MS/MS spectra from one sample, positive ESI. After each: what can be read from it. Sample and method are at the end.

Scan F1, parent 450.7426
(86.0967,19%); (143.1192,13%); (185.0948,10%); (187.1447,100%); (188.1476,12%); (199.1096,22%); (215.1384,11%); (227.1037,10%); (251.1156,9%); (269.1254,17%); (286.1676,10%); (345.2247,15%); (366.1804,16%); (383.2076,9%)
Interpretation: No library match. Formula: undetermined. By mass alone: 143.1192 C7H15N2O+, 86.0967 C5H12N+. Elutes at 3.5 min.

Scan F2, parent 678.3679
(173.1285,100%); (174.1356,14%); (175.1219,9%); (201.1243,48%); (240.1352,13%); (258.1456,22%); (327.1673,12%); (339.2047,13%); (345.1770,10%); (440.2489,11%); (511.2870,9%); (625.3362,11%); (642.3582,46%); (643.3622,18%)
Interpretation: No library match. Formula: undetermined. Elutes at 3.5 min.

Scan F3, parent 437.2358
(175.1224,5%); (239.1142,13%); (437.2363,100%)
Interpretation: Likely Nonaethylene glycol, OCCOCCOCCOCCOCCOCCOCCOCCOCCO (C18H38O10, [M+Na]+). This ion alone may not settle the call. Elutes at 3.6 min.
Fragment ions: 239.1142 C9H19O7+ loss of C9H19NaO3; 437.2363 C18H38NaO10+ (precursor)

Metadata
Organism: Homo sapiens
MS platform: maXis
Study design: Human plasma from a cohort with HIV, AIDS and depression, plus healthy participants, was profiled to test a low-biomass untargeted metabolomics protocol. Groups are defined by health status, and extraction blanks are included.
This injection: method: C18 reverse phase, positive ESI, Bruker maXis Impact HD; material: blood plasma; extract: ethanol-water (9:1); clinical group: depression
Dataset: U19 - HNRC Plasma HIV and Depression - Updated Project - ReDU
